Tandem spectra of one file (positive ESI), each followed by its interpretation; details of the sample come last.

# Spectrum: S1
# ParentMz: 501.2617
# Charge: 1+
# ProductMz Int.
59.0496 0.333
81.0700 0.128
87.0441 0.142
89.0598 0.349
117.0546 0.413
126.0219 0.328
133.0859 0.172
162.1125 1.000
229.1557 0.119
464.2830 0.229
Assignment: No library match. No formula scored well. Low-mass fragments fit 162.1125 C7H16NO3+, 117.0546 C5H9O3+, 89.0598 C4H9O2+, 87.0441 C4H7O2+, 81.0700 C6H9+, 59.0496 C3H7O+. Possible markers: 89.0598 (polyethylene glycol unit). RT = 259 s

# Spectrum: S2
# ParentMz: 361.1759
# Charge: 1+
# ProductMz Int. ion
85.0285 0.255 C4H5O2+
96.0444 0.173 C5H6NO+
101.0233 0.552 C4H5O3+
129.0546 0.255 C6H9O3+
174.0913 0.461 C11H12NO+
191.0815 1.000 C10H11N2O2+
216.1022 0.383 C13H14NO2+
231.1128 0.314 C13H15N2O2+
269.1282 0.173 C16H17N2O2+ loss of C3H8O3
343.1651 0.207 C19H23N2O4+ loss of H2O
Assignment: C19H25N2O5+; most likely C19H24N2O5 as [M+H]+. No structure assigned. Confidence 0.78. RT = 259 s

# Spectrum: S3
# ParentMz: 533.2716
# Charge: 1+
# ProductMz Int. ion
89.0597 0.032
133.0858 0.014
163.0002 0.033
181.0108 0.018
199.0213 0.094 C6H8NaO6+
217.0320 0.019
357.2402 1.000 C21H34NaO3+
358.2435 0.098
533.2722 0.949 C27H42NaO9+ precursor
Assignment: C27H42NaO9+; most likely C27H42O9 as [M+Na]+. No structure assigned. Class: Steroids and steroid derivatives. Confidence 0.89. RT = 259 s.
Structure candidates for C27H42O9 [M+Na]+, most likely first: 17alpha-hydroxypregnanolone glucuronide, CC(=O)C1(O)CCC2C3CCC4CC(OC5OC(C(=O)O)C(O)C(O)C5O)CCC4(C)C3CCC21C, p=0.08 | CC12CCC(O)CC1CCC1C2CCC2(C)C(C(=O)COC3OC(C(=O)O)C(O)C(O)C3O)CCC12, p=0.06 | something else, p=0.86

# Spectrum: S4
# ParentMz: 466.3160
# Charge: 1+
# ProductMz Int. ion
76.0395 1.000 C2H6NO2+
126.0219 0.236
147.1167 0.244 C11H15+
159.1169 0.371 C12H15+
161.1325 0.362 C12H17+
319.2417 0.388 C24H31+
337.2522 0.680 C24H33O+
355.2632 0.338 C24H35O2+
412.2846 0.466 C26H38NO3+ loss of 3 H2O
430.2952 0.785 C26H40NO4+ loss of 2 H2O
Assignment: Tentatively glycohyocholic acid, CC(CCC(=O)NCC(=O)O)C1CCC2C3C(O)C(O)C4CC(O)CCC4(C)C3CCC12C (C26H43NO6, [M+H]+). Class: Steroids and steroid derivatives. Confidence 0.68. RT = 260 s.
Structure candidates for C26H43NO6 [M+H]+, most likely first: glycohyocholic acid, CC(CCC(=O)NCC(=O)O)C1CCC2C3C(O)C(O)C4CC(O)CCC4(C)C3CCC12C, p=0.68 | something else, p=0.32

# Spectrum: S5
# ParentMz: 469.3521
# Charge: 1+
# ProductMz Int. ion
81.0700 0.443 C6H9+
89.0597 0.463
253.1950 0.699 C19H25+
255.2106 0.790 C19H27+
271.2050 0.459
293.2257 0.302
311.2353 0.284
371.2584 1.000 C24H35O3+ loss of C3H14O3
379.2992 0.405 C27H39O+ loss of H10O5
397.3104 0.416 C27H41O2+ loss of H8O4
Assignment: C27H49O6+; most likely C27H48O6 as [M+H]+. No structure assigned. A better scan would help confirm this. Confidence 0.91. RT = 261 s

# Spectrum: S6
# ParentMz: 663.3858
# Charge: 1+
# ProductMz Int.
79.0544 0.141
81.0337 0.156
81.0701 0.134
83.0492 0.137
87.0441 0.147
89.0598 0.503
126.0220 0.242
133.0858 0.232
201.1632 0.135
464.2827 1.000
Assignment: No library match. No formula scored well. Low-mass fragments fit 89.0598 C4H9O2+, 87.0441 C4H7O2+, 83.0492 C5H7O+, 81.0701 C6H9+, 81.0337 C5H5O+, 79.0544 C6H7+. Possible markers: 89.0598 (polyethylene glycol unit). RT = 262 s

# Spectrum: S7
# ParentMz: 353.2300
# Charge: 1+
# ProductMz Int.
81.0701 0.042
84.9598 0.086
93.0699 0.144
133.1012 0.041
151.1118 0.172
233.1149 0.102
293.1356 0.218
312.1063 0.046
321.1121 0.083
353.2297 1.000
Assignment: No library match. No formula scored well. Low-mass fragments fit 151.1118 C10H15O+, 93.0699 C7H9+, 81.0701 C6H9+. RT = 263 s

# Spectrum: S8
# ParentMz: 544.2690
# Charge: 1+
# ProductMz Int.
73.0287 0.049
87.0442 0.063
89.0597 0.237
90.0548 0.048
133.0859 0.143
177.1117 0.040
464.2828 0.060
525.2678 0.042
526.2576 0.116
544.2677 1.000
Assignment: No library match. Candidate ion formulas, none certain: C28H43NNaO6S+, score 0.60. If right, neutral C28H43NO6S, [M+Na]+. If C28H43NNaO6S+: fragments: 526.2576 C28H41NNaO5S+, 464.2828 C26H42NO4S+, 90.0548 C3H8NO2+, 87.0442 C4H7O2+, 73.0287 C3H5O2+. Precursor loses H2O to 526.2576. RT = 263 s

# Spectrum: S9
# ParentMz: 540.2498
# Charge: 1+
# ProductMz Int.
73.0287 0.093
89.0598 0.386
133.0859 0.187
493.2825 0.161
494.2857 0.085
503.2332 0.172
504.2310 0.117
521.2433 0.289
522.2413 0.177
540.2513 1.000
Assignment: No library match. No formula scored well. Precursor loses H2O to 522.2413. Low-mass fragments fit 89.0598 C4H9O2+, 73.0287 C3H5O2+. Possible markers: 89.0598 (polyethylene glycol unit). RT = 264 s

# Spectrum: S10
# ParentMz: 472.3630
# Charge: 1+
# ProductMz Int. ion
81.0700 0.104 C6H9+
145.0858 0.262 C7H13O3+
213.1638 0.090 C16H21+
227.1793 0.100 C17H23+
253.1950 0.207 C19H25+
365.2841 0.106
383.2948 0.176 C26H39O2+ loss of H11NO4
401.3053 1.000 C26H41O3+ loss of H9NO3
402.3087 0.105
419.3158 0.337 C26H43O4+ loss of 2 H2O + NH3
Assignment: C26H50NO6+; most likely C26H46O6 as [M+NH4]+. No structure assigned. Class: Steroids and steroid derivatives. Confidence 0.88. RT = 265 s.
Structure candidates for C26H46O6 [M+NH4]+, most likely first: 27-Norcholestanehexol, CC(CCC(O)C(O)CO)C1CCC2C3C(O)CC4CC(O)CCC4(C)C3CC(O)C12C, p=0.44 | something else, p=0.56

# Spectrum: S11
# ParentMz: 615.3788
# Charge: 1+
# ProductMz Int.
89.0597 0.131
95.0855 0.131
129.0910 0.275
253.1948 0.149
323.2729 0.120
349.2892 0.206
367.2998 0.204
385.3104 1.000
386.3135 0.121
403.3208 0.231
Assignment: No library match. Candidate ion formulas, none certain: C38H51N2O5+, score 0.24. Low-mass fragments fit 129.0910 C7H13O2+, 95.0855 C7H11+, 89.0597 C4H9O2+. RT = 267 s

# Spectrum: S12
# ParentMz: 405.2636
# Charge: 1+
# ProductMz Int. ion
97.0648 0.614 C6H9O+
145.1013 0.153 C11H13+
209.1325 0.615 C16H17+
227.1430 0.249 C16H19O+
241.1585 0.184 C17H21O+
268.1819 0.269 C19H24O+•
333.2210 0.327 C24H29O+ loss of H8O4
351.2321 0.508 C24H31O2+ loss of 3 H2O
369.2426 1.000 C24H33O3+ loss of 2 H2O
405.2639 0.646 C24H37O5+ precursor
Assignment: [M+H]+ of C24H36O5; a weak lead is 7alpha,12alpha-dihydroxy-3-oxochol-4-en-24-oate, CC(CCC(=O)O)C1CCC2C3C(O)CC4=CC(=O)CCC4(C)C3CC(O)C12C or something close to it. Class: Steroids and steroid derivatives. Confidence 0.51. RT = 267 s.
Structure candidates for C24H36O5 [M+H]+, most likely first: 7alpha,12alpha-dihydroxy-3-oxochol-4-en-24-oate, CC(CCC(=O)O)C1CCC2C3C(O)CC4=CC(=O)CCC4(C)C3CC(O)C12C, p=0.36 | 3alpha,12alpha-Dihydroxy-6-oxo-5beta-chol-7-en-24-oic Acid, CC(CCC(=O)O)C1CCC2C3=CC(=O)C4CC(O)CCC4(C)C3CC(O)C21C, p=0.12 | something else, p=0.52

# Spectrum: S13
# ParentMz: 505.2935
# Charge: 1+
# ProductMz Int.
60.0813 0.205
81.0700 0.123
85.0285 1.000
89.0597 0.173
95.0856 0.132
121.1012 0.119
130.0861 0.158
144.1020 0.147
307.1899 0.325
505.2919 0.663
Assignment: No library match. Candidate ion formulas, none certain: C24H45N2O7S+, score 0.22. Low-mass fragments fit 144.1020 C7H14NO2+, 130.0861 C6H12NO2+, 95.0856 C7H11+, 89.0597 C4H9O2+, 85.0285 C4H5O2+, 81.0700 C6H9+, 60.0813 C3H10N+. Possible markers: 89.0597 (polyethylene glycol unit), 85.0285 (the acylcarnitine marker). RT = 267 s

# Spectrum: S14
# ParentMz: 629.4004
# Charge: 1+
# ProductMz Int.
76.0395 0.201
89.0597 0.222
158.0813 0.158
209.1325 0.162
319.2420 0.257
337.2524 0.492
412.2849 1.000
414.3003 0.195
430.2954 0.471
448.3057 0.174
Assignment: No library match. No formula scored well. Low-mass fragments fit 158.0813 C7H12NO3+, 89.0597 C4H9O2+, 76.0395 C2H6NO2+. Possible markers: 89.0597 (polyethylene glycol unit). RT = 267 s

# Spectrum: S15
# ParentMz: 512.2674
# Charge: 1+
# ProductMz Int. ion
76.0395 1.000 C2H6NO2+
81.0700 0.090 C6H9+
85.0649 0.171 C5H9O+
133.1011 0.149
145.1012 0.100 C11H13+
157.1013 0.088 C12H13+
159.1169 0.102 C12H15+
161.1325 0.097 C12H17+
321.2575 0.179 C24H33+
339.2686 0.140 C24H35O+
Assignment: C26H42NO7S+; most likely C26H41NO7S as [M+H]+. No structure assigned. Class: Steroids and steroid derivatives. Confidence 0.72. RT = 268 s.
Structure candidates, most likely first: CC(CCC(=O)NCC(=O)O)C1CCC2C3CC=C4CC(OS(=O)(=O)O)CCC4(C)C3CCC12C as [M+H]+, p=0.27 | CC(CCC(=O)NCC(=O)O)C1CCC2C3C(O)CC4CC(OS(=O)(=O)O)CCC4(C)C3CCC12C as [M+H-H2O]+, p=0.05 | something else, p=0.68

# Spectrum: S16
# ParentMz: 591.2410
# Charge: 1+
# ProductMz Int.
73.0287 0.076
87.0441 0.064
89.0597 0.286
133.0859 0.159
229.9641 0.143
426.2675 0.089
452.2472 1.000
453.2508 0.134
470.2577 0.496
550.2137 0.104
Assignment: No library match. No formula scored well. Low-mass fragments fit 89.0597 C4H9O2+, 87.0441 C4H7O2+, 73.0287 C3H5O2+. Possible markers: 89.0597 (polyethylene glycol unit). RT = 268 s

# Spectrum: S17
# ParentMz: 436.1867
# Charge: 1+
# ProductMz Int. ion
71.0494 0.039
95.0855 0.032
253.1333 0.064 C16H17N2O+
271.1433 0.078 C16H19N2O2+
281.1280 0.145 C17H17N2O2+
299.1383 1.000 C17H19N2O3+
300.1414 0.084
347.2737 0.031
365.2836 0.031
436.1869 0.206 C24H26N3O5+ precursor
Assignment: C24H26N3O5+; most likely C24H25N3O5 as [M+H]+. No structure assigned. A better scan would help confirm this. Confidence 0.83. RT = 268 s

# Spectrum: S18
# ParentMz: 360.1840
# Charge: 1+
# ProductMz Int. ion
81.0700 0.802 C6H9+
85.0284 0.578 C4H5O2+
88.0393 0.854 C3H6NO2+
93.0698 0.675 C7H9+
95.0854 0.788 C7H11+
101.0233 0.949 C4H5O3+
121.1011 0.680
174.0912 1.000 C11H12NO+
231.1127 0.658
343.1649 0.604
Assignment: Tentative composition C17H30NO5S+. Confidence 0.53. RT = 268 s

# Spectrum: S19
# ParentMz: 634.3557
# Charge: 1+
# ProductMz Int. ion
73.0287 0.232 C3H5O2+
81.0701 0.178 C6H9+
87.0440 0.262 C4H7O2+
89.0597 1.000 C4H9O2+
126.0548 0.300 C6H8NO2+
133.0859 0.547
138.0550 0.326 C7H8NO2+
204.0865 0.333 C8H14NO5+
299.1381 0.454
634.3513 0.214 C32H53NNaO10+ precursor
Assignment: C32H53NNaO10+; most likely C32H53NO10 as [M+Na]+. No structure assigned. This ion alone may not settle the call. Confidence 0.79. RT = 269 s

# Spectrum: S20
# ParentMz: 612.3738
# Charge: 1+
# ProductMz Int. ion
73.0286 0.298 C3H5O2+
73.0650 0.089 C4H9O+
80.0545 0.161
87.0440 0.251 C4H7O2+
89.0597 1.000 C4H9O2+
102.0675 0.182
124.0806 0.117
133.0858 0.553
146.0937 0.060
177.1120 0.189 C8H17O4+
Assignment: Ion formula C32H54NO10+; adduct and structure open. Class: Steroids and steroid derivatives. A better scan would help confirm this. Confidence 0.97. RT = 270 s

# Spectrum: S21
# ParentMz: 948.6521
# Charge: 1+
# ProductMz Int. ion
79.0544 0.159 C6H7+
81.0336 0.271 C5H5O+
83.0492 0.133 C5H7O+
105.0698 0.122 C8H9+
319.2415 0.227 C24H31+
337.2521 0.442 C24H33O+
412.2845 1.000 C26H38NO3+
430.2951 0.566 C26H40NO4+
448.3055 0.299 C26H42NO5+
466.3160 0.481 C26H44NO6+
Assignment: Likely glycocholic acid, CC(CCC(=O)NCC(=O)O)C1CCC2C3C(O)CC4CC(O)CCC4(C)C3CC(O)C12C or a close isomer (C26H43NO6, [2M+NH4]+). Class: Steroids and steroid derivatives. This ion alone may not settle the call. Confidence 0.79. RT = 270 s

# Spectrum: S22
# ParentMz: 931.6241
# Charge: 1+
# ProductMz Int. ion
79.0543 0.267 C6H7+
81.0336 0.490 C5H5O+
83.0492 0.242 C5H7O+
95.0491 0.174 C6H7O+
105.0698 0.205 C8H9+
131.0854 0.198 C10H11+
319.2416 0.201 C24H31+
337.2520 0.442 C24H33O+
412.2845 1.000 C26H38NO3+
430.2951 0.438 C26H40NO4+
Assignment: Tentative composition C52H87N2O12+. Confidence 0.89. RT = 270 s.
Structure candidates for C26H43NO6 [2M+H]+, most likely first: glycocholic acid, CC(CCC(=O)NCC(=O)O)C1CCC2C3C(O)CC4CC(O)CCC4(C)C3CC(O)C12C, p=0.08 | glycohyocholic acid, CC(CCC(=O)NCC(=O)O)C1CCC2C3C(O)C(O)C4CC(O)CCC4(C)C3CCC12C, p=0.05 | something else, p=0.87

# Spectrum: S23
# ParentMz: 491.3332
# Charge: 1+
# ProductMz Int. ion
81.0699 0.069 C6H9+
89.0597 0.262
95.0855 0.066 C7H11+
107.0856 0.059 C8H11+
133.0859 0.144
235.1692 0.078 C15H23O2+
371.2579 0.304 C24H35O3+
446.2573 0.165
464.2704 0.060
491.3363 1.000 C27H48NaO6+ precursor
Assignment: Tentative composition C27H48NaO6+. This ion alone may not settle the call. Confidence 0.66. RT = 271 s

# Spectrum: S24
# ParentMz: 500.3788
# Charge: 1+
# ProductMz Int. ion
57.0339 0.078 C3H5O+
59.0495 1.000 C3H7O+
60.0529 0.011
99.0804 0.019
101.0961 0.015
115.0753 0.037
117.0909 0.373 C6H13O2+
175.1328 0.130 C9H19O3+
233.1746 0.040 C12H25O4+
447.3469 0.017
Assignment: [M+NH4]+ of C24H50O9, probably PPG (8), CC(O)COC(C)COC(C)COC(C)COC(C)COC(C)COC(C)COC(C)CO. Confidence 0.72. RT = 272 s.
Structure candidates for C24H50O9 [M+NH4]+, most likely first: PPG (8), CC(O)COC(C)COC(C)COC(C)COC(C)COC(C)COC(C)COC(C)CO, p=0.72 | CC(O)COC(C)COC(C)COC(C)COCC(C)OCC(C)OCC(C)OCC(C)O, p=0.06 | something else, p=0.22

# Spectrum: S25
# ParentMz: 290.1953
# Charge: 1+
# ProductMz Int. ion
71.0494 0.608 C4H7O+
81.0700 0.142 C6H9+
93.0698 0.135 C7H9+
95.0855 0.589 C7H11+
107.0854 0.189 C8H11+
135.1167 0.513 C10H15+
153.1273 1.000 C10H17O+
203.0704 0.125
204.0736 0.317
213.1485 0.200 C12H21O3+ loss of C2H7NO2
Assignment: C14H28NO5+; most likely C14H24O5 as [M+NH4]+. No structure assigned. Confidence 0.81. RT = 272 s

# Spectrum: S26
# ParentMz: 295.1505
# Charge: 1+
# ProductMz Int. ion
71.0493 0.180 C4H7O+
95.0855 0.168 C7H11+
135.1166 0.191 C10H15+
153.1273 0.215 C10H17O+
235.1305 0.608 C12H20NaO3+ loss of C2H4O2
236.1430 0.232
245.1477 0.259
254.1530 0.689
263.1584 0.398
295.1510 1.000 C14H24NaO5+ precursor
Assignment: Tentative composition C14H24NaO5+. A better scan would help confirm this. Confidence 0.73. RT = 273 s

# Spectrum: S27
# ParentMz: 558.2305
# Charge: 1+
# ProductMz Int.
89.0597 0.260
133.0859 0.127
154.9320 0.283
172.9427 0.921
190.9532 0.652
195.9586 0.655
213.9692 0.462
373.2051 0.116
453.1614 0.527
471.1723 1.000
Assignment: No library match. No formula scored well. Low-mass fragments fit 89.0597 C4H9O2+. Possible markers: 89.0597 (polyethylene glycol unit). RT = 273 s

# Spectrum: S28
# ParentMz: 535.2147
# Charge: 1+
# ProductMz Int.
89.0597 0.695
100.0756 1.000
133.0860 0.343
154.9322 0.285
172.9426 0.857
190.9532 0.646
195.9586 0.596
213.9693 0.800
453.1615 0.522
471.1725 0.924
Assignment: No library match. No formula scored well. Low-mass fragments fit 100.0756 C5H10NO+, 89.0597 C4H9O2+. Possible markers: 89.0597 (polyethylene glycol unit). RT = 274 s

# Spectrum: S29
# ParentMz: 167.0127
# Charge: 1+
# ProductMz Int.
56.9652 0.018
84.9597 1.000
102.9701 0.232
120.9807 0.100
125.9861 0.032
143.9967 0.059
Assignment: Likely inorganic or metal-containing ion. Confidence 0.80. RT = 274 s

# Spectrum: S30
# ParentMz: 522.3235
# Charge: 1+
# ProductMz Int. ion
89.0597 1.000
95.0855 0.800 C7H11+
133.0859 0.582
138.0550 0.618 C7H8NO2+
145.1011 0.568 C11H13+
204.0865 0.488 C8H14NO5+
365.2839 0.627 C26H37O+
415.2661 0.519 C26H39O2S+
504.3141 0.897 C29H46NO4S+ loss of H2O
522.3245 0.836 C29H48NO5S+ precursor
Assignment: Tentative composition C29H48NO5S+. Confidence 0.78. RT = 274 s

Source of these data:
Organism: Homo sapiens
Instrument: Q Exactive
Study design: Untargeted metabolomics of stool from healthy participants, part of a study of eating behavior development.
Method: C18 RP-UHPLC, Q Exactive, positive mode
Material: stool
Extract: ethanol-water (9:1)
Clinical group: healthy
Data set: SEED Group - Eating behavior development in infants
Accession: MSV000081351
